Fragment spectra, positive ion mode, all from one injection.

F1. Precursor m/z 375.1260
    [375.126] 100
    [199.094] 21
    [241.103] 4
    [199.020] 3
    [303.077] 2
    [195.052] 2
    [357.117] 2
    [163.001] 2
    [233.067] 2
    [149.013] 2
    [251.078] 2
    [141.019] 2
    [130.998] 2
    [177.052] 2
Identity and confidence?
Likely formula C14H24O10 ([M+Na]+, ion C14H24NaO10+). tR 2.6 min.
Assigned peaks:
m/z 375.126 C14H24NaO10+ (precursor)
m/z 357.117 C14H22NaO9+
m/z 199.094 C8H16NaO4+
m/z 177.052 C8H10NaO3+
m/z 141.019 C6H5O4+
m/z 130.998 C4H3O5+

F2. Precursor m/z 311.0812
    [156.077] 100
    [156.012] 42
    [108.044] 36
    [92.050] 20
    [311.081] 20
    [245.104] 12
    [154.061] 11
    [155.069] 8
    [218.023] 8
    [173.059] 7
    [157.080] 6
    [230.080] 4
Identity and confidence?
[M+H]+ of C12H14N4O4S, probably Sulfadimethoxine, COc1cc(NS(=O)(=O)c2ccc(N)cc2)nc(OC)n1. Class: Benzene and substituted derivatives. tR 3.9 min.
Ranked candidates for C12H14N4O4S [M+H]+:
Sulfadimethoxine, COc1cc(NS(=O)(=O)c2ccc(N)cc2)nc(OC)n1 (79%)
sulphamoprine, COc1cc(OC)nc(NS(=O)(=O)c2ccc(N)cc2)n1 (9%)
Sulfadoxine, COc1ncnc(NS(=O)(=O)c2ccc(N)cc2)c1OC (5%)
not listed (7%)
Assigned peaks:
m/z 311.081 C12H15N4O4S+ (precursor)
m/z 245.104 C12H13N4O2+
m/z 218.023 C6H8N3O4S+
m/z 156.077 C6H10N3O2+
m/z 156.012 C6H6NO2S+
m/z 154.061 C6H8N3O2+
m/z 108.044 C6H6NO+
m/z 92.050 C6H6N+

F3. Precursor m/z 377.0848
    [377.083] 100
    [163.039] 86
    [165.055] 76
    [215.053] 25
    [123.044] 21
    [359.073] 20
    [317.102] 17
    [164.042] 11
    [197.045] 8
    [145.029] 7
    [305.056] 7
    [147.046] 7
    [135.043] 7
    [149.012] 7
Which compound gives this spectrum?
Tentatively Chlorogenic Acid, O=C(C=Cc1ccc(O)c(O)c1)OC1CC(O)(C(=O)O)CC(O)C1O (C16H18O9, [M+Na]+). tR 2.1 min.
Ranked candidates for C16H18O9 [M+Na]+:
Chlorogenic Acid, O=C(C=Cc1ccc(O)c(O)c1)OC1CC(O)(C(=O)O)CC(O)C1O (68%)
Cryptochlorogenic acid, O=C(C=Cc1ccc(O)c(O)c1)OC1C(O)CC(O)(C(=O)O)CC1O (15%)
1-Caffeoylquinic acid, O=C(C=Cc1ccc(O)c(O)c1)OC1(C(=O)O)CC(O)C(O)C(O)C1 (3%)
not listed (14%)
Assigned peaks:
m/z 377.083 C16H18NaO9+ (precursor)
m/z 359.073 C16H16NaO8+
m/z 215.053 C7H12NaO6+
m/z 197.045 C9H9O5+
m/z 165.055 C9H9O3+
m/z 163.039 C9H7O3+
m/z 145.029 C9H5O2+
m/z 135.043 C8H7O2+
m/z 123.044 C7H7O2+

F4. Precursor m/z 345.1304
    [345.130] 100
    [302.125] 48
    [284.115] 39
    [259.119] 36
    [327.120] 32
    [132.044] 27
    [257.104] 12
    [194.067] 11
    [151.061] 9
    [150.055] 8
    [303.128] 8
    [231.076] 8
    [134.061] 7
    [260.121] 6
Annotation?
Mass differences fit H2O to 327.120, HNCO to 302.125. By mass alone: 151.061 C5H11O5+. No formula scored well. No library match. tR 1.0 min.

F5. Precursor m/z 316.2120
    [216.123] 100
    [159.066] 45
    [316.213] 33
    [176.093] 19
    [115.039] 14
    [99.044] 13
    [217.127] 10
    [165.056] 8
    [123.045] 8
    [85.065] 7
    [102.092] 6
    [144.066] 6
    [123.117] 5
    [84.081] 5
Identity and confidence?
Tentatively COC(=O)CCC(=O)OCCN1C(C)(C)CC(O)CC1(C)C (C16H29NO5, [M+H]+). tR 1.5 min.
Ranked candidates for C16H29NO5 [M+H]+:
COC(=O)CCC(=O)OCCN1C(C)(C)CC(O)CC1(C)C (64%)
C=C(CC(=O)OC)OOCCN1C(C)(C)CC(O)CC1(C)C (6%)
COC(=O)CCC(=O)OCCN1C(C)(C)CCC(O)C1(C)C (3%)
not listed (27%)
Assigned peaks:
m/z 316.213 C16H30NO5+ (precursor)
m/z 216.123 C10H18NO4+
m/z 176.093 C7H14NO4+
m/z 159.066 C7H11O4+
m/z 144.066 C6H10NO3+
m/z 123.117 C9H15+
m/z 123.045 C7H7O2+
m/z 115.039 C5H7O3+
m/z 102.092 C5H12NO+
m/z 99.044 C5H7O2+
m/z 85.065 C5H9O+
m/z 84.081 C5H10N+

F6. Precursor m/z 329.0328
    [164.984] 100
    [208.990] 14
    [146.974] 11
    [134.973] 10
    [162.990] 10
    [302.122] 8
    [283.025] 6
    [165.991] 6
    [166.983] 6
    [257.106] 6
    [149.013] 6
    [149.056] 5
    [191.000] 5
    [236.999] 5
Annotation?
Reads as inorganic or metal-containing ion. tR 1.0 min.

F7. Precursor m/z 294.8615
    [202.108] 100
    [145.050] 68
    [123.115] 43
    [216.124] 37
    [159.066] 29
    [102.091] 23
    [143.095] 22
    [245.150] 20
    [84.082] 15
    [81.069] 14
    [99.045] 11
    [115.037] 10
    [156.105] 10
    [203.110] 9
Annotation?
No formula scored well. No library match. tR 3.0 min.

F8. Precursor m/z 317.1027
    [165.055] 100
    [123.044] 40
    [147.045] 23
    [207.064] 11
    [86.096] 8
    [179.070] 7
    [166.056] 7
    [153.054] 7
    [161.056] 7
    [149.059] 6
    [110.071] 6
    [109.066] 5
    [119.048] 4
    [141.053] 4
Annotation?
Ion formula probably C17H17O6+. Possibly formed in the source. tR 3.0 min.
Assigned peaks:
m/z 179.070 C10H11O3+
m/z 165.055 C9H9O3+
m/z 153.054 C8H9O3+
m/z 147.045 C9H7O2+
m/z 123.044 C7H7O2+
m/z 119.048 C8H7O+

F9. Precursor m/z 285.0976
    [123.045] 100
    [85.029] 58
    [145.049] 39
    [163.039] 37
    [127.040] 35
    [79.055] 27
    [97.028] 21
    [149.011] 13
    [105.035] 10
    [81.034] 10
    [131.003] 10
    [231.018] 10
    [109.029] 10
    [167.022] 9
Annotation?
Likely Benzoyl-beta-D-glucoside, O=C(OC1OC(CO)C(O)C(O)C1O)c1ccccc1 or a close isomer (C13H16O7, [M+H]+). Class: Organooxygen compounds. tR 2.2 min.
Ranked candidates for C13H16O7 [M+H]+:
Benzoyl-beta-D-glucoside, O=C(OC1OC(CO)C(O)C(O)C1O)c1ccccc1 (75%)
not listed (25%)
Assigned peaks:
m/z 163.039 C9H7O3+
m/z 145.049 C6H9O4+
m/z 127.040 C6H7O3+
m/z 123.045 C7H7O2+
m/z 109.029 C6H5O2+
m/z 97.028 C5H5O2+
m/z 85.029 C4H5O2+
m/z 81.034 C5H5O+
m/z 79.055 C6H7+

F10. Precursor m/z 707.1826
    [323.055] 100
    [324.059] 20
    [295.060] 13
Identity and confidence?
Ion formula probably C32H35O18+. tR 2.9 min.
Assigned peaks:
m/z 323.055 C18H11O6+
m/z 295.060 C17H11O5+

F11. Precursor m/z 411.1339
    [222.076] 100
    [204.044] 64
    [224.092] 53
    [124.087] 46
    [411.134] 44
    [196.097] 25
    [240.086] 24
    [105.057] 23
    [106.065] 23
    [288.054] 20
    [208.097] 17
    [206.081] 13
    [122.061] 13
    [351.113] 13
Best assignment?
Likely formula C17H22N4O6S ([M+H]+, ion C17H23N4O6S+). tR 2.6 min.
Ranked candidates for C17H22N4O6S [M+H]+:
Cc1cc(C)nc(NS(=O)(=O)c2ccc(NCC(=O)C(O)C(O)CO)cc2)n1 (in silico) (11%)
not listed (89%)
Assigned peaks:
m/z 411.134 C17H23N4O6S+ (precursor)
m/z 351.113 C15H19N4O4S+
m/z 288.054 C11H14NO6S+
m/z 240.086 C11H14NO5+
m/z 224.092 C11H14NO4+
m/z 222.076 C11H12NO4+
m/z 208.097 C11H14NO3+
m/z 206.081 C11H12NO3+
m/z 196.097 C10H14NO3+
m/z 124.087 C6H10N3+
m/z 122.061 C7H8NO+
m/z 106.065 C7H8N+
m/z 105.057 C7H7N+•

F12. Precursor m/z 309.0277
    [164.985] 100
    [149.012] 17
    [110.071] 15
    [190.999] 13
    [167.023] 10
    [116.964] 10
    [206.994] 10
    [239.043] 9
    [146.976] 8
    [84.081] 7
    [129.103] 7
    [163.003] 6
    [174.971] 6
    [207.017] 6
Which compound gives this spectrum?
Reads as metal adduct ion. tR 0.7 min.

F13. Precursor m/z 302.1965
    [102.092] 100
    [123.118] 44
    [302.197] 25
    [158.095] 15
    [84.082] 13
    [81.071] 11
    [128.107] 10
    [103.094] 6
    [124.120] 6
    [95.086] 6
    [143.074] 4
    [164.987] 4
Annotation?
The ion is C15H28NO5+. This scan alone may not settle the call. tR 0.8 min.
Ranked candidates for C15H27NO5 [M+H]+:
CC1(C)CC(OC(=O)CCC(=O)O)CC(C)(C)N1CCO (12%)
not listed (88%)
Assigned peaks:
m/z 302.197 C15H28NO5+ (precursor)
m/z 128.107 C7H14NO+
m/z 123.118 C9H15+
m/z 102.092 C5H12NO+
m/z 95.086 C7H11+
m/z 84.082 C5H10N+
m/z 81.071 C6H9+

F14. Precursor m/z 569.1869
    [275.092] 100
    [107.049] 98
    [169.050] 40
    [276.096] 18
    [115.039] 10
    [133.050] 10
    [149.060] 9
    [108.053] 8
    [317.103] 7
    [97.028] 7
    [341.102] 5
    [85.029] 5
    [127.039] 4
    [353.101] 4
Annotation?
Likely formula C26H32O14 ([M+H]+, ion C26H33O14+). tR 3.5 min.
Ranked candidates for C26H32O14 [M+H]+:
O=C(CCc1ccc(O)cc1)c1c(O)cc(O)cc1OC1OC(COC2OCC(O)C(O)C2O)C(O)C(O)C1O (30%)
Phloretin xylosyl-galactoside, O=C(CCc1ccc(O)cc1)c1c(O)cc(O)cc1OC1OC(CO)C(O)C(O)C1OC1OC(CO)C(O)C1O (4%)
not listed (66%)
Assigned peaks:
m/z 341.102 C19H17O6+
m/z 317.103 C17H17O6+
m/z 275.092 C15H15O5+
m/z 169.050 C8H9O4+
m/z 149.060 C9H9O2+
m/z 133.050 C5H9O4+
m/z 127.039 C6H7O3+
m/z 115.039 C5H7O3+
m/z 107.049 C7H7O+
m/z 97.028 C5H5O2+
m/z 85.029 C4H5O2+

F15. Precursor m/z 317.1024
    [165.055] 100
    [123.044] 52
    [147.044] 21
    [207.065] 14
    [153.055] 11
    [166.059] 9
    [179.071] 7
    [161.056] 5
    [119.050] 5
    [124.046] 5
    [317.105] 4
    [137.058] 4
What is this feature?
Likely formula C17H16O6 ([M+H]+, ion C17H17O6+). tR 3.1 min.
Assigned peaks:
m/z 317.105 C17H17O6+ (precursor)
m/z 207.065 C11H11O4+
m/z 179.071 C10H11O3+
m/z 165.055 C9H9O3+
m/z 153.055 C8H9O3+
m/z 147.044 C9H7O2+
m/z 123.044 C7H7O2+

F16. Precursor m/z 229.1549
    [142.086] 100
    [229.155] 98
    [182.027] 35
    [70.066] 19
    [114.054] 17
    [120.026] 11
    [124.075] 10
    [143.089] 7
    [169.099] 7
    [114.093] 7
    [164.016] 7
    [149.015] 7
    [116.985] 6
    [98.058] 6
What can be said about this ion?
Tentatively Tmap, CC(C(=O)N1CCCC1C(=O)[O-])[N+](C)(C)C (C11H21N2O3, [M]+). This scan alone may not settle the call. tR 0.4 min.
Ranked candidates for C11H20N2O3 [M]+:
Tmap, CC(C(=O)N1CCCC1C(=O)[O-])[N+](C)(C)C (63%)
not listed (37%)
Assigned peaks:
m/z 229.155 C11H21N2O3+ (precursor)
m/z 142.086 C7H12NO2+
m/z 124.075 C7H10NO+
m/z 114.054 C5H8NO2+
m/z 70.066 C4H8N+

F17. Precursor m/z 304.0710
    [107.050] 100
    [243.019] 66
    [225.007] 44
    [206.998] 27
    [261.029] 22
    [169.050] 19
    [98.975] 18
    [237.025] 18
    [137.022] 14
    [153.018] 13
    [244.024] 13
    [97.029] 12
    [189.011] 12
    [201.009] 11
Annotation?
Likely calcium adduct ion: CaC10H18NO7+. tR 3.5 min.

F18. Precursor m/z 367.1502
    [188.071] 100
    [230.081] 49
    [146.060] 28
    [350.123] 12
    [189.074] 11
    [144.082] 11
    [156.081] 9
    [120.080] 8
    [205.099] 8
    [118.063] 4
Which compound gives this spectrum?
Tentatively 1-beta-D-Glucopyranosyl-L-tryptophan, NC(Cc1cn(C2OC(CO)C(O)C(O)C2O)c2ccccc12)C(=O)O or a related isomer (C17H22N2O7, [M+H]+). tR 0.6 min.
Ranked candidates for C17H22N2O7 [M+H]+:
Tryptophan 2-C-mannoside, NC(Cc1c(C2OC(CO)C(O)C(O)C2O)[nH]c2ccccc12)C(=O)O (29%)
1-beta-D-Glucopyranosyl-L-tryptophan, NC(Cc1cn(C2OC(CO)C(O)C(O)C2O)c2ccccc12)C(=O)O (9%)
NC(Cc1c[nH]c2ccccc12)C(=O)OC1C(O)OC(CO)C(O)C1O (4%)
not listed (58%)
Assigned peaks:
m/z 350.123 C17H20NO7+
m/z 230.081 C13H12NO3+
m/z 188.071 C11H10NO2+
m/z 156.081 C11H10N+
m/z 146.060 C9H8NO+
m/z 144.082 C10H10N+
m/z 120.080 C8H10N+

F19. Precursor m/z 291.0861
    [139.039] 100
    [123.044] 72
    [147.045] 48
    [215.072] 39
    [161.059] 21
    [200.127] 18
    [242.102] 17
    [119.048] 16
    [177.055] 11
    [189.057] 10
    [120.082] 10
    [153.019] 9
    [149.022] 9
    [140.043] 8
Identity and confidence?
[M+H]+ of C15H14O6, probably epicatechin, Oc1cc(O)c2c(c1)OC(c1ccc(O)c(O)c1)C(O)C2. Class: Flavonoids. This scan alone may not settle the call. tR 2.7 min.
Ranked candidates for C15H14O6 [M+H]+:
epicatechin, Oc1cc(O)c2c(c1)OC(c1ccc(O)c(O)c1)C(O)C2 (78%)
not listed (22%)
Assigned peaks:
m/z 177.055 C10H9O3+
m/z 161.059 C10H9O2+
m/z 153.019 C7H5O4+
m/z 147.045 C9H7O2+
m/z 139.039 C7H7O3+
m/z 123.044 C7H7O2+

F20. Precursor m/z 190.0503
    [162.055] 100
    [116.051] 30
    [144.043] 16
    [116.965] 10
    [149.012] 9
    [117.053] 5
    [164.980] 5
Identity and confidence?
Ion formula probably C10H8NO3+. The call may need more than this one scan. tR 1.5 min.
Ranked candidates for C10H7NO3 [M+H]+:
Kynurenic acid, O=C(O)c1cc(=O)c2ccccc2[nH]1 (18%)
8-hydroxy-2-quinolinecarboxylic acid, O=C(O)c1ccc2cccc(O)c2n1 (5%)
not listed (77%)
Assigned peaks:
m/z 162.055 C9H8NO2+

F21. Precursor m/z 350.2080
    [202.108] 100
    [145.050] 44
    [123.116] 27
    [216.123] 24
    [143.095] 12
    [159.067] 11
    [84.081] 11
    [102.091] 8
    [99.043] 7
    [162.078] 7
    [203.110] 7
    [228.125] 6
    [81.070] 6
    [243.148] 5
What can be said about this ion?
Likely formula C18H27N3O4 ([M+H]+, ion C18H28N3O4+). This scan alone may not settle the call. tR 3.2 min.
Assigned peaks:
m/z 216.123 C10H18NO4+
m/z 202.108 C9H16NO4+
m/z 145.050 C6H9O4+
m/z 123.116 C9H15+
m/z 102.091 C5H12NO+
m/z 84.081 C5H10N+
m/z 81.070 C6H9+

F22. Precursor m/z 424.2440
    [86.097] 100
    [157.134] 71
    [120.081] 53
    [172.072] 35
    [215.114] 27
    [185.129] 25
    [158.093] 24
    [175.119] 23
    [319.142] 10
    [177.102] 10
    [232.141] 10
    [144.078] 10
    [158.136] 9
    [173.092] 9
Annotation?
By mass alone: 172.072 C6H10N3O3+, 158.093 C6H12N3O2+, 157.134 C8H17N2O+, 120.081 C8H10N+, 86.097 C5H12N+. Possible markers: 120.081 (phenylalanine immonium), 86.097 (leucine or isoleucine immonium). No formula scored well. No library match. tR 3.1 min.

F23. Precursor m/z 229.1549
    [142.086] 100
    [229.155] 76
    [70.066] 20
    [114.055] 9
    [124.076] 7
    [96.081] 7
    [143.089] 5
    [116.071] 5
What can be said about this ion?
Tentatively Tmap, CC(C(=O)N1CCCC1C(=O)[O-])[N+](C)(C)C (C11H21N2O3, [M]+). tR 0.4 min.
Ranked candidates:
Tmap, CC(C(=O)N1CCCC1C(=O)[O-])[N+](C)(C)C as [M]+ (68%)
C[N+](C)(C)CCC(=O)N1CCCC1C(=O)O as [M]+ (in silico) (3%)
not listed (29%)
Assigned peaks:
m/z 229.155 C11H21N2O3+ (precursor)
m/z 142.086 C7H12NO2+
m/z 124.076 C7H10NO+
m/z 116.071 C5H10NO2+
m/z 114.055 C5H8NO2+
m/z 96.081 C6H10N+
m/z 70.066 C4H8N+

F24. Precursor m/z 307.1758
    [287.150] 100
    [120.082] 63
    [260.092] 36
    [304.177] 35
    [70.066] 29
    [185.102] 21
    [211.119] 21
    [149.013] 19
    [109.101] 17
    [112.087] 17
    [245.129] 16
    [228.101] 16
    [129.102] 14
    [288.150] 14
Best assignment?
By mass alone: 129.102 C6H13N2O+, 112.087 C5H10N3+, 70.066 C4H8N+. Possible markers: 70.066 (proline immonium). No formula scored well. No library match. tR 2.9 min.

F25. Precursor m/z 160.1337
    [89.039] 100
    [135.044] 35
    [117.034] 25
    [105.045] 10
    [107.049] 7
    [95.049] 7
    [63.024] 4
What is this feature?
Ion formula probably C8H18NO2+. Some main peaks are unassigned, so the spectrum may be mixed. tR 2.2 min.

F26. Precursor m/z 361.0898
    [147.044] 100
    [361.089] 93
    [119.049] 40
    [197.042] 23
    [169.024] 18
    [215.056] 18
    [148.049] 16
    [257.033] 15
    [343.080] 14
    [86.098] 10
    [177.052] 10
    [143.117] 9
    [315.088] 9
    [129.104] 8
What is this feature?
Mass differences fit H2O to 343.080. No formula scored well. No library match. tR 2.7 min.

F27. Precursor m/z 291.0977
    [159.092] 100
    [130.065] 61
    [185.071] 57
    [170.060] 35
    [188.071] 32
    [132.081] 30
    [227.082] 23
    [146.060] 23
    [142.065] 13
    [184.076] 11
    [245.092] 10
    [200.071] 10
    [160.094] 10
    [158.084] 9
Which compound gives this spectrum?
Tentatively Malonyltryptophan, O=C(O)CC(=O)NC(Cc1c[nH]c2ccccc12)C(=O)O (C14H14N2O5, [M+H]+). tR 3.1 min.
Ranked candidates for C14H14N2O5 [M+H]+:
Malonyltryptophan, O=C(O)CC(=O)NC(Cc1c[nH]c2ccccc12)C(=O)O (67%)
not listed (33%)
Assigned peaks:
m/z 245.092 C13H13N2O3+
m/z 227.082 C13H11N2O2+
m/z 200.071 C12H10NO2+
m/z 188.071 C11H10NO2+
m/z 185.071 C11H9N2O+
m/z 184.076 C12H10NO+
m/z 170.060 C11H8NO+
m/z 159.092 C10H11N2+
m/z 146.060 C9H8NO+
m/z 142.065 C10H8N+
m/z 132.081 C9H10N+
m/z 130.065 C9H8N+

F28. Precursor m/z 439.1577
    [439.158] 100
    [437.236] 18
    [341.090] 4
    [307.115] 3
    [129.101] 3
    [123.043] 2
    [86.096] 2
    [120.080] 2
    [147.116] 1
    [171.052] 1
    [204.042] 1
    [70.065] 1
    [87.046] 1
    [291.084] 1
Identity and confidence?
Mass differences fit C5H8O4 to 307.115. By mass alone: 70.065 C4H8N+. No formula scored well. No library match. tR 3.0 min.

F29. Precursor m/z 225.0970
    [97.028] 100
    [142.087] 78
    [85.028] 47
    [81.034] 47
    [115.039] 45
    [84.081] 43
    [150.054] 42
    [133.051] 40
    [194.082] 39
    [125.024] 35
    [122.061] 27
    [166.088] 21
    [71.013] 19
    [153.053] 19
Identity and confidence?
By mass alone: 142.087 C7H12NO2+, 133.051 C6H5N4+, 122.061 C7H8NO+, 84.081 C5H10N+. Possible markers: 84.081 (lysine or pipecolate immonium). No formula scored well. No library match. tR 0.4 min.

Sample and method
Species: Malus domestica
Mass spectrometer: maXis
Preparation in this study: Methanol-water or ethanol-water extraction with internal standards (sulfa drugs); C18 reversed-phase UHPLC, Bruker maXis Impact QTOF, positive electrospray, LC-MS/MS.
Sample metadata: strain: Newtown Pippin; material: apple cider
Keywords: apple cider
